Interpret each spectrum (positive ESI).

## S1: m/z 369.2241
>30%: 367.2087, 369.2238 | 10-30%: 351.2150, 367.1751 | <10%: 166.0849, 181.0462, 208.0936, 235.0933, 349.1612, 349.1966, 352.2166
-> Ion C18H34NaO6+, likely [M+Na]+ of C18H34O6; structure open. tR 234 s.

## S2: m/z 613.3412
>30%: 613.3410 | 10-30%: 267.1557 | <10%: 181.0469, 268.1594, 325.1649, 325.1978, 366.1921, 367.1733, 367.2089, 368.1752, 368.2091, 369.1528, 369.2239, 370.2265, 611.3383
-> The ion is C26H54NaO14+. Another ion of the same compound would help confirm this. tR 237 s.

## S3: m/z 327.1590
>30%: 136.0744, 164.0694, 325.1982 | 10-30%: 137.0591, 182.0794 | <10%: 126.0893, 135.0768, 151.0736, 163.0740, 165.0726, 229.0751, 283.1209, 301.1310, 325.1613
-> The ion is C20H23O4+. Much of the strong signal is not assigned to this ion. tR 240 s.

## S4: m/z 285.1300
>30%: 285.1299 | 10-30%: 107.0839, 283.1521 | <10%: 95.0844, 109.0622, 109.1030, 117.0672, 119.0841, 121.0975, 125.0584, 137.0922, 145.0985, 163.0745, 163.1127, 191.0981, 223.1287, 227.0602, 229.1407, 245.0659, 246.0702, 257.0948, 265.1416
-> The ion is C12H22NaO6+. Another ion of the same compound would help confirm this. tR 241 s.
Peaks: m/z 95.0844 C7H11+; m/z 109.0622 C5H10NaO+; m/z 119.0841 C9H11+; m/z 125.0584 C7H9O2+; m/z 137.0922 C7H14NaO+; m/z 163.0745 C10H11O2+; m/z 223.1287 C11H20NaO3+ (CH2O3 lost); m/z 285.1299 C12H22NaO6+ precursor

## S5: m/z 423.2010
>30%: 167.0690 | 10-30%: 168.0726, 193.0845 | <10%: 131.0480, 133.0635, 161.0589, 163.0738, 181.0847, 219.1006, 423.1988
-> Tentatively 5,5'-Dimethoxysecoisolariciresinol, COc1cc(CC(CO)C(CO)Cc2cc(OC)c(O)c(OC)c2)cc(OC)c1O (C22H30O8, [M+H]+). Likely class: Dibenzylbutane lignans. tR 242 s.
Candidates for C22H30O8 [M+H]+, with the chance of each: 0.55 5,5'-Dimethoxysecoisolariciresinol, COc1cc(CC(CO)C(CO)Cc2cc(OC)c(O)c(OC)c2)cc(OC)c1O; 0.04 COc1cc(CC(O)C(O)CC(O)CCc2cc(OC)c(O)c(OC)c2)ccc1O; 0.41 not listed
Peaks: m/z 161.0589 C10H9O2+; m/z 163.0738 C10H11O2+; m/z 167.0690 C9H11O3+; m/z 193.0845 C11H13O3+; m/z 423.1988 C22H31O8+ precursor

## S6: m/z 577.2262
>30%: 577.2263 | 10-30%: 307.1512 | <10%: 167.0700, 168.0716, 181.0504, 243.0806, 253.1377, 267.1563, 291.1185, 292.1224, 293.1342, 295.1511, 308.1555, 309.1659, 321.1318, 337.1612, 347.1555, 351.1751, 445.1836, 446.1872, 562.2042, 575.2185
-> Ion C27H38NaO12+, likely [M+Na]+ of C27H38O12; structure open. tR 243 s.
Candidates for C27H38O12 [M+Na]+, with the chance of each: 0.16 Ssioriside, COc1cc(CC(CO)C(COC2OCC(O)C(O)C2O)Cc2cc(OC)c(O)c(OC)c2)cc(OC)c1O; 0.84 not listed
Peaks: m/z 167.0700 C9H11O3+; m/z 253.1377 C12H22NaO4+; m/z 321.1318 C17H21O6+; m/z 577.2263 C27H38NaO12+ precursor

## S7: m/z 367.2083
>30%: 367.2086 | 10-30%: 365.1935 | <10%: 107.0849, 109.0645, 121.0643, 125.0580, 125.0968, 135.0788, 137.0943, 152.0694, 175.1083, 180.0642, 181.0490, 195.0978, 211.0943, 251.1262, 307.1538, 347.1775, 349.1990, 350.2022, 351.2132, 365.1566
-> Tentative composition C18H32NaO6+. A better scan would help confirm this. tR 245 s.

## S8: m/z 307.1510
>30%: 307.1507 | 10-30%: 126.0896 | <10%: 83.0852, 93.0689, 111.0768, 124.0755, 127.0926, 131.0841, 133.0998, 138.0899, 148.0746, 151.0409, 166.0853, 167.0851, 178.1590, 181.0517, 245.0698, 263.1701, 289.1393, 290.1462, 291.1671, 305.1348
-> Tentative composition C15H24NaO5+. A better scan would help confirm this. tR 249 s.

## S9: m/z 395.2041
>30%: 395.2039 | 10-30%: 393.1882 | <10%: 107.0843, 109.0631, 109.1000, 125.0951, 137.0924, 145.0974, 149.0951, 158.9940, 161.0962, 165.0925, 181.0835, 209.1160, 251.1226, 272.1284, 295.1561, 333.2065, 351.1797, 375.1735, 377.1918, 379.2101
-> The ion is C19H32NaO7+. Another ion of the same compound would help confirm this. tR 249 s.

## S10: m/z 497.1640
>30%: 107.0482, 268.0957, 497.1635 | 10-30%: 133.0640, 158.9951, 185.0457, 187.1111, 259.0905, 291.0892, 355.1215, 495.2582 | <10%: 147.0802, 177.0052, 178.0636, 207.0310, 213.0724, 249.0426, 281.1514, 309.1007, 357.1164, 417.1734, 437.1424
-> Ion C21H30NaO12+, likely [M+Na]+ of C21H30O12; structure open. A better scan would help confirm this. tR 250 s.
Peaks: m/z 107.0482 C7H7O+; m/z 133.0640 C9H9O+; m/z 147.0802 C10H11O+; m/z 187.1111 C13H15O+; m/z 249.0426 C5H13O11+; m/z 259.0905 C13H16NaO4+; m/z 291.0892 C8H19O11+; m/z 497.1635 C21H30NaO12+ precursor

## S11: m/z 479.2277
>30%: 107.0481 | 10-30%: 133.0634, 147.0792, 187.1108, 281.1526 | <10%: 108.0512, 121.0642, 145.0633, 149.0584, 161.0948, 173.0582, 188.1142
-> Tentatively OCC1OC(OC(CCc2ccc(O)cc2)CC(O)CCc2ccc(O)cc2)C(O)C(O)C1O or a related isomer (C25H34O9, [M+H]+). tR 252 s.
Candidates for C25H34O9 [M+H]+, with the chance of each: 0.60 OCC1OC(OC(CCc2ccc(O)cc2)CC(O)CCc2ccc(O)cc2)C(O)C(O)C1O; 0.05 OCC1OC(OC(CCCCc2ccc(O)c(O)c2)CCc2ccc(O)cc2)C(O)C(O)C1O; 0.35 not listed
Peaks: m/z 107.0481 C7H7O+; m/z 121.0642 C8H9O+; m/z 133.0634 C9H9O+; m/z 145.0633 C10H9O+; m/z 147.0792 C10H11O+; m/z 149.0584 C9H9O2+; m/z 161.0948 C11H13O+; m/z 173.0582 C11H9O2+; m/z 187.1108 C13H15O+; m/z 281.1526 C19H21O2+

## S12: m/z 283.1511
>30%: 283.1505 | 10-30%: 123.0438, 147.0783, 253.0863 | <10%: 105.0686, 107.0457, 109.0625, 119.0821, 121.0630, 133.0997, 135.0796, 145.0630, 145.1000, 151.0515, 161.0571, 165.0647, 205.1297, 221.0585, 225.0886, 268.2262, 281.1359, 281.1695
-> Formula: undetermined. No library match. tR 255 s.

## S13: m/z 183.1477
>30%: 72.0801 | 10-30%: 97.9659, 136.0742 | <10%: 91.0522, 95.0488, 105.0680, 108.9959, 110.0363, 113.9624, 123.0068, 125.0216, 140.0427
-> By mass alone: 72.0801 C4H10N+. Ranked ion formulas (unconfirmed): C10H19N2O+, score 0.18. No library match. tR 256 s.

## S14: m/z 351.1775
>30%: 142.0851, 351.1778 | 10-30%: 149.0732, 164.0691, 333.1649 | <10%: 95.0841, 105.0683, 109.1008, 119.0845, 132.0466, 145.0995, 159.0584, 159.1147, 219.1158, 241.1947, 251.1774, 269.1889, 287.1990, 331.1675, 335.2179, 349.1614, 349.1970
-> The ion is C17H28NaO6+. A better scan would help confirm this. tR 256 s.

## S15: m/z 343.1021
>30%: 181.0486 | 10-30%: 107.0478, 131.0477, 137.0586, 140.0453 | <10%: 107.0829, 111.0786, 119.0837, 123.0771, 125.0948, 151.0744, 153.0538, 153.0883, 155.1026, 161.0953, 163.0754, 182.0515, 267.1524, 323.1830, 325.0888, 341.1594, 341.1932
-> Ion C15H19O9+, likely [M+H]+ of C15H18O9; structure open. tR 258 s.
Peaks: m/z 107.0478 C7H7O+; m/z 111.0786 C7H11O+; m/z 119.0837 C9H11+; m/z 125.0948 C8H13O+; m/z 131.0477 C9H7O+; m/z 137.0586 C8H9O2+; m/z 151.0744 C9H11O2+; m/z 153.0538 C8H9O3+; m/z 153.0883 C9H13O2+; m/z 161.0953 C11H13O+; m/z 163.0754 C10H11O2+; m/z 181.0486 C9H9O4+; m/z 325.0888 C15H17O8+ (H2O lost)

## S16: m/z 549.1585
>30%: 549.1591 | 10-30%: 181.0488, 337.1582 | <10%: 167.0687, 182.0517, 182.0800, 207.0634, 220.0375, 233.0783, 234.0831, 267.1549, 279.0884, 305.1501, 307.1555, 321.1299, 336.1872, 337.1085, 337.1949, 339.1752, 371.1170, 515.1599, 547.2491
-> Tentative composition C24H30NaO13+. A better scan would help confirm this. tR 259 s.
Peaks: m/z 167.0687 C9H11O3+; m/z 181.0488 C9H9O4+; m/z 207.0634 C11H11O4+; m/z 337.1582 C16H26NaO6+; m/z 371.1170 C13H23O12+; m/z 549.1591 C24H30NaO13+ precursor

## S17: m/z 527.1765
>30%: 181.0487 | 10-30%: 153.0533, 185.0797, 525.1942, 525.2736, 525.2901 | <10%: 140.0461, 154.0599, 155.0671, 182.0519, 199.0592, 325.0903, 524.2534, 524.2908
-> Tentatively COc1cc(C(=O)OCC2OC(Oc3cc(OC)c(OC)c(OC)c3)C(O)C(O)C2O)cc(OC)c1O or a related isomer (C24H30O13, [M+H]+). Likely class: Tannins. tR 260 s.
Candidates for C24H30O13 [M+H]+, with the chance of each: 0.12 COc1cc(C(=O)OCC2OC(Oc3cc(OC)c(OC)c(OC)c3)C(O)C(O)C2O)cc(OC)c1O; 0.04 COc1cc(OC)c(OC2OC(COC(=O)c3cc(OC)c(O)c(OC)c3)C(O)C(O)C2O)c(OC)c1 (in silico); 0.84 not listed
Peaks: m/z 153.0533 C8H9O3+; m/z 181.0487 C9H9O4+; m/z 185.0797 C9H13O4+; m/z 199.0592 C9H11O5+

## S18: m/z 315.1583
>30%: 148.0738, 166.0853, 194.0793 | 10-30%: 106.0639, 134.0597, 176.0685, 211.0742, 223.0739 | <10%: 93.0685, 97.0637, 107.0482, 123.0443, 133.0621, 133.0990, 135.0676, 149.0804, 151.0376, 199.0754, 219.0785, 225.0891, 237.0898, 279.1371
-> The ion is C19H23O4+. A better scan would help confirm this. Much of the strong signal is not assigned to this ion. tR 261 s.

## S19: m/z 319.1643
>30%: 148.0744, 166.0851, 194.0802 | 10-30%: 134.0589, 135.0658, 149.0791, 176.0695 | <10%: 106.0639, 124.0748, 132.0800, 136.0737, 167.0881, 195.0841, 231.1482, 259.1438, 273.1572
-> Ion C17H23N2O4+, likely [M+H]+ of C17H22N2O4; structure open. tR 262 s.
Peaks: m/z 106.0639 C7H8N+; m/z 124.0748 C7H10NO+; m/z 132.0800 C9H10N+; m/z 134.0589 C8H8NO+; m/z 136.0737 C8H10NO+; m/z 148.0744 C9H10NO+; m/z 166.0851 C9H12NO2+; m/z 176.0695 C10H10NO2+; m/z 194.0802 C10H12NO3+; m/z 259.1438 C15H19N2O2+ (C2H4O2 lost)

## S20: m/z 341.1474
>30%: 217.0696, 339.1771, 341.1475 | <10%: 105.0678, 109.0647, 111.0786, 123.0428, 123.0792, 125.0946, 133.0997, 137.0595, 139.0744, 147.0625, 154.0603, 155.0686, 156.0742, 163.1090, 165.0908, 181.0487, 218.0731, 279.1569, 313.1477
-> Tentative composition C17H22N2NaO4+. A better scan would help confirm this. tR 262 s.
Peaks: m/z 109.0647 C7H9O+; m/z 123.0428 C7H7O2+; m/z 123.0792 C8H11O+; m/z 125.0946 C8H13O+; m/z 133.0997 C10H13+; m/z 137.0595 C8H9O2+; m/z 139.0744 C8H11O2+; m/z 147.0625 C6H11O4+; m/z 154.0603 C9H9NNa+; m/z 155.0686 C8H11O3+; m/z 181.0487 C9H9O4+; m/z 313.1477 C16H22N2NaO3+ (CO lost); m/z 341.1475 C17H22N2NaO4+ precursor

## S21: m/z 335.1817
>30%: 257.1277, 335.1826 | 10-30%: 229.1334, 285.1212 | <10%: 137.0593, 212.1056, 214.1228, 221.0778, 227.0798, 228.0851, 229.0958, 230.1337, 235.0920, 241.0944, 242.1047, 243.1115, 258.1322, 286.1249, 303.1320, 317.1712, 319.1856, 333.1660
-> Tentative composition C17H28NaO5+. A better scan would help confirm this. tR 265 s.

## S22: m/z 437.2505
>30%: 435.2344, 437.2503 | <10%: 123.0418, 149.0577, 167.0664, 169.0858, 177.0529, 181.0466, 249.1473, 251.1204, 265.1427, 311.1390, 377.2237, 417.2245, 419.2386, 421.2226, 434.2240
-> Tentative composition C22H38NaO7+. A better scan would help confirm this. tR 266 s.

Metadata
Organism: Homo sapiens
Acquired on: maXis
Preparation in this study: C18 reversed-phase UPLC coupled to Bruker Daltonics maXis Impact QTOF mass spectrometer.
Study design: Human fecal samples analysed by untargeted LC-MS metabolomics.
Material: feces
Method: C18 reversed-phase UPLC, Bruker maXis Impact QTOF
Data set: ONR - Human- QTOF
MassIVE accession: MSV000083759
